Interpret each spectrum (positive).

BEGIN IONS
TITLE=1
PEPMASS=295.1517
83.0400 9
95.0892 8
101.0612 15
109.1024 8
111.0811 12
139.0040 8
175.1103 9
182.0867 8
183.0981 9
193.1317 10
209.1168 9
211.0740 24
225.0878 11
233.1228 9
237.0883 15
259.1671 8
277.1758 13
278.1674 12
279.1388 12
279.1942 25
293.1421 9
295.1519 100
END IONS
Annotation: Best ion formula, uncertain: C14H24NaO5+. Another ion of the same compound would help confirm this. RT = 231 s

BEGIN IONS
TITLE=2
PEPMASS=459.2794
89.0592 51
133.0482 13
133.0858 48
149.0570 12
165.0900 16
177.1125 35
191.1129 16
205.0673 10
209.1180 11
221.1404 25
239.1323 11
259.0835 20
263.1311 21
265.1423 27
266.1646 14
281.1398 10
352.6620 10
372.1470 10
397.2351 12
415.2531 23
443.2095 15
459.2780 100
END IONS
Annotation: [M+H]+ of C20H42O11, probably decaethylene glycol, OCCOCCOCCOCCOCCOCCOCCOCCOCCOCCO. RT = 183 s

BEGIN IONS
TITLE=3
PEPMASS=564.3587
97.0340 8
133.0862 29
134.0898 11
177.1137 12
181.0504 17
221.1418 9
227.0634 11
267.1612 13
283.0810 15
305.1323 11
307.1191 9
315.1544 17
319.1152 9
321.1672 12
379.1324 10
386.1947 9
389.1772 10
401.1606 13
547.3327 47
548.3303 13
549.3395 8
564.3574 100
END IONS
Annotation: Best ion formula, uncertain: C24H54NO13+. RT = 200 s

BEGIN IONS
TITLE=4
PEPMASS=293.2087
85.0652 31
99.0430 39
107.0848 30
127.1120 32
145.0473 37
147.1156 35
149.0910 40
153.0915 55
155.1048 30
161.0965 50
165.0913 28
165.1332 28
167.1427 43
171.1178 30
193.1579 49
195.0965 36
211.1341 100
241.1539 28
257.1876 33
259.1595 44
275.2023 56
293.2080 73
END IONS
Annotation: Neutral losses: 2 H2O to 257.1876. RT = 224 s

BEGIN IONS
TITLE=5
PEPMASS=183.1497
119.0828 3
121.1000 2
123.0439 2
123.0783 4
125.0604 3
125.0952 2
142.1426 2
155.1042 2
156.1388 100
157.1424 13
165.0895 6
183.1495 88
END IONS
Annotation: Ion C10H19N2O+, likely [M+H]+ of C10H18N2O; structure open. This scan alone may not settle the call. RT = 209 s.
Annotated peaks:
  156.1388 C9H18NO+ (loss of HCN)
  183.1495 precursor

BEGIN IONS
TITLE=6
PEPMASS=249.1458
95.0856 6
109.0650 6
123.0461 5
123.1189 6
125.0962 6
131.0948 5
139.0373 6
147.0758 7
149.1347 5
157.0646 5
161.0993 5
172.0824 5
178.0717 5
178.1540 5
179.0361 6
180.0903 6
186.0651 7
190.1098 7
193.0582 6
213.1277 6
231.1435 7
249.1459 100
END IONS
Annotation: Composition C13H22NaO3+; not identified further. Another ion of the same compound would help confirm this. RT = 226 s

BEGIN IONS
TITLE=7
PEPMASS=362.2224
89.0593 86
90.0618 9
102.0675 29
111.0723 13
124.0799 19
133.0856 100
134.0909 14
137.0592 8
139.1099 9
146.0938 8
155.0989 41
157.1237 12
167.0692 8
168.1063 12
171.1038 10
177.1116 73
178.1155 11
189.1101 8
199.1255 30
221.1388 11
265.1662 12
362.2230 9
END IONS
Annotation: By mass alone: 89.0593 C4H9O2+. RT = 210 s

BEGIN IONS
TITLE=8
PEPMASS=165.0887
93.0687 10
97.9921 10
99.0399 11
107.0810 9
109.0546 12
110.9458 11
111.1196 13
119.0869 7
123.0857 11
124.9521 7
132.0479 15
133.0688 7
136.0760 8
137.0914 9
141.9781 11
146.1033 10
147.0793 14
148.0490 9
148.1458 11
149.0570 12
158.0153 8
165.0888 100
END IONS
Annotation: Composition C8H14NaO2+; not identified further. Another ion of the same compound would help confirm this. RT = 180 s

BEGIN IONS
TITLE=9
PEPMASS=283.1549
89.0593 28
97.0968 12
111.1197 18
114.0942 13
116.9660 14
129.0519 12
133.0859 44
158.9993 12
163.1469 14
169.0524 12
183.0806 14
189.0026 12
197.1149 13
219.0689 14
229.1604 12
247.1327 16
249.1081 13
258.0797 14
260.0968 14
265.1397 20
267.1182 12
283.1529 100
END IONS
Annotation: Best ion formula, uncertain: C15H23O5+. Much of the strong signal is not assigned to this ion. RT = 149 s

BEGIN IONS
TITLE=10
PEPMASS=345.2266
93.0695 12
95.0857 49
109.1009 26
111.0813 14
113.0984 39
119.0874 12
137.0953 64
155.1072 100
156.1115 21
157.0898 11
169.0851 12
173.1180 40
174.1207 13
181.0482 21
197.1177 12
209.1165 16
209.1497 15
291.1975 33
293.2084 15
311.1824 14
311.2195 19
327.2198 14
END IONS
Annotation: Composition C18H33O6+; not identified further. This scan alone may not settle the call. RT = 233 s.
Annotated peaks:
  93.0695 C7H9+
  95.0857 C7H11+
  109.1009 C8H13+
  111.0813 C7H11O+
  137.0953 C9H13O+
  155.1072 C9H15O2+
  169.0851 C9H13O3+
  173.1180 C9H17O3+
  181.0482 C9H9O4+
  197.1177 C11H17O3+
  291.1975 C18H27O3+ (loss of 3 H2O)

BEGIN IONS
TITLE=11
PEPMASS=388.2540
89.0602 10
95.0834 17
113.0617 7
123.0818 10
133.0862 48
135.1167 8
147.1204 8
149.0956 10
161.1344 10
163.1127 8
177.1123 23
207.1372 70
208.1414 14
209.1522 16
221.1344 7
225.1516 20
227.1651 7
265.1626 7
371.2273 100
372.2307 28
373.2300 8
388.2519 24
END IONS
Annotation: [M+NH4]+ of C16H34O9, probably Octaethylene glycol, OCCOCCOCCOCCOCCOCCOCCOCCO. Likely class: Organooxygen compounds. RT = 166 s.
Annotated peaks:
  89.0602 C4H9O2+
  133.0862 C6H13O3+
  135.1167 C10H15+
  149.0956 C10H13O+
  163.1127 C11H15O+
  177.1123 C8H17O4+
  207.1372 C13H19O2+
  209.1522 C13H21O2+
  227.1651 C13H23O3+
  371.2273 C16H35O9+ (loss of NH3)
  388.2519 precursor
Ranked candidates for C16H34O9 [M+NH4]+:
  Octaethylene glycol, OCCOCCOCCOCCOCCOCCOCCOCCO, p=0.81
  other, p=0.19

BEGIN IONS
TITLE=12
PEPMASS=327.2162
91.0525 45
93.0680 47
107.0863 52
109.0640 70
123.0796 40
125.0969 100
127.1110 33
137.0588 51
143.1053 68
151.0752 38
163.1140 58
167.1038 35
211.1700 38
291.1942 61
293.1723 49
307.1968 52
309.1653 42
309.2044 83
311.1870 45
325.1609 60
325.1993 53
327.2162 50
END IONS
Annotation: Best ion formula, uncertain: C18H31O5+. RT = 223 s

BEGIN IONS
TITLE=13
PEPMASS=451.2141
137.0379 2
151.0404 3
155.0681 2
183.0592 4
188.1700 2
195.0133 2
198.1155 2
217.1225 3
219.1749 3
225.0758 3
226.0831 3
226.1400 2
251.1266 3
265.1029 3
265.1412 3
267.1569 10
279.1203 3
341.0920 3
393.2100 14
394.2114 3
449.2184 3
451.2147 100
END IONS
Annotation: Unassigned. RT = 188 s

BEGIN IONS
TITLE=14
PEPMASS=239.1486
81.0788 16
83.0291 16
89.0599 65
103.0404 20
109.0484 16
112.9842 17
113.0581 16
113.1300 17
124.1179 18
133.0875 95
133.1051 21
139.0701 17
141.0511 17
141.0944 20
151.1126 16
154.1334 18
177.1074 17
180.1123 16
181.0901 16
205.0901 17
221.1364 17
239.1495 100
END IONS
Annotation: Best ion formula, uncertain: C10H23O6+. Much of the strong signal is not assigned to this ion. RT = 144 s

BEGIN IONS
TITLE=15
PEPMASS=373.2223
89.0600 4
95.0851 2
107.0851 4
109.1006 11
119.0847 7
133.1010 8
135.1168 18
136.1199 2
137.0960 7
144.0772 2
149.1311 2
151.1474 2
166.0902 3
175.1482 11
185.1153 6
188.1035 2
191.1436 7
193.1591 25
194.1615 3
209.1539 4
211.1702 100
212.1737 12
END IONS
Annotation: Tentatively CC1=C(CCC(C)OC2OC(CO)C(O)C(O)C2O)C(C)(C)CC(=O)C1 or a related isomer (C19H32O7, [M+H]+). RT = 209 s.
Annotated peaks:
  109.1006 C8H13+
  119.0847 C9H11+
  133.1010 C10H13+
  135.1168 C10H15+
  137.0960 C9H13O+
  175.1482 C13H19+
  191.1436 C13H19O+
  193.1591 C13H21O+
  209.1539 C13H21O2+
  211.1702 C13H23O2+
Ranked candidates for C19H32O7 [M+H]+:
  CC1=C(CCC(C)OC2OC(CO)C(O)C(O)C2O)C(C)(C)CC(=O)C1, p=0.55
  other, p=0.45

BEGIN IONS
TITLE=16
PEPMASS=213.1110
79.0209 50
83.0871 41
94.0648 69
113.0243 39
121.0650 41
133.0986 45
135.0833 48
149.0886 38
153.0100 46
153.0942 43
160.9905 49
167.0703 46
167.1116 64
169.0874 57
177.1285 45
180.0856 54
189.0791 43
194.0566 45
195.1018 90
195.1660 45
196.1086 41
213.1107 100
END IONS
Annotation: Best ion formula, uncertain: C11H17O4+. This scan alone may not settle the call. Much of the strong signal is not assigned to this ion. RT = 146 s

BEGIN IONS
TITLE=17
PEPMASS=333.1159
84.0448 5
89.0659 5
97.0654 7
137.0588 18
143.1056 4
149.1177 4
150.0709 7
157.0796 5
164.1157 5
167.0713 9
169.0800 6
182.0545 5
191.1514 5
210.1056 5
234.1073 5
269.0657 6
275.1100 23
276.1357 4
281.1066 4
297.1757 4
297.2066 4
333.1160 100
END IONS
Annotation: By mass alone: 149.1177 C7H17O3+, 97.0654 C6H9O+, 84.0448 C4H6NO+. RT = 155 s

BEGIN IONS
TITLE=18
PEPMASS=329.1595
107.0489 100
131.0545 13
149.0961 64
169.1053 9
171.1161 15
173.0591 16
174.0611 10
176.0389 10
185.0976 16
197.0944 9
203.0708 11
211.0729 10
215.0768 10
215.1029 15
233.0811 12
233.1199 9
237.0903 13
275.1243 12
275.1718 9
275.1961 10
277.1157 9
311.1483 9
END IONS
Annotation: Ion C16H25O7+, likely [M+H]+ of C16H24O7; structure open. RT = 184 s.
Annotated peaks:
  107.0489 C7H7O+
  149.0961 C10H13O+
  171.1161 C13H15+
  173.0591 C11H9O2+
  233.0811 C13H13O4+ (loss of C3H12O3)
  311.1483 C16H23O6+ (loss of H2O)
Ranked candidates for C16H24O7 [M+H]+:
  CC(O)CCc1ccc(OC2OC(CO)C(O)C(O)C2O)cc1, p=0.15
  Rhododendrin, CC(CCc1ccc(O)cc1)OC1OC(CO)C(O)C(O)C1O, p=0.15
  other, p=0.70

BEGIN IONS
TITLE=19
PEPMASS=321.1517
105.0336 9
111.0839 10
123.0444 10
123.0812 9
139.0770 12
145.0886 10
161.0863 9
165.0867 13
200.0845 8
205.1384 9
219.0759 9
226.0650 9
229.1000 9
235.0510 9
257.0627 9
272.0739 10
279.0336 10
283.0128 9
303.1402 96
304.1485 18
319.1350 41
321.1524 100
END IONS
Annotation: Neutral losses: H2O to 303.1402. By mass alone: 123.0812 C8H11O+. RT = 151 s

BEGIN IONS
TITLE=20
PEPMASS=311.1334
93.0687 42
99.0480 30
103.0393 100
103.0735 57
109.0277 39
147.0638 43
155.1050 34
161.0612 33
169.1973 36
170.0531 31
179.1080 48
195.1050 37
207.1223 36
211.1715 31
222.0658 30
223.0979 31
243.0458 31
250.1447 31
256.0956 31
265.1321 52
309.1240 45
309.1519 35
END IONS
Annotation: Best ion formula, uncertain: C12H23O9+. Much of the strong signal is not assigned to this ion. RT = 160 s

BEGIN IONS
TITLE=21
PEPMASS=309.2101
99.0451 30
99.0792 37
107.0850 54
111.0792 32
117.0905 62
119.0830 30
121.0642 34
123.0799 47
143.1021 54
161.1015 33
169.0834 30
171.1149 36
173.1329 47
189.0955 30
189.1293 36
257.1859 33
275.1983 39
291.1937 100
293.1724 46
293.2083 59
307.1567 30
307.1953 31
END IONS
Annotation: By mass alone: 173.1329 C13H17+, 107.0850 C8H11+, 99.0451 C5H7O2+. RT = 223 s

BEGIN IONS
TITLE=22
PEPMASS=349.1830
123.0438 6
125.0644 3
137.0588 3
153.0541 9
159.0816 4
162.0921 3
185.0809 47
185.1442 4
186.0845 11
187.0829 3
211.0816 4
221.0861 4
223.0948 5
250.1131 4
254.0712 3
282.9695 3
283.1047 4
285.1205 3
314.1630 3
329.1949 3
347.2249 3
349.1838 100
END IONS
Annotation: No annotation. RT = 153 s

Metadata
Organism: Homo sapiens
Instrument: maXis
Material: house floor surface swab
Study: Amazon urbanization skin and environmental samples
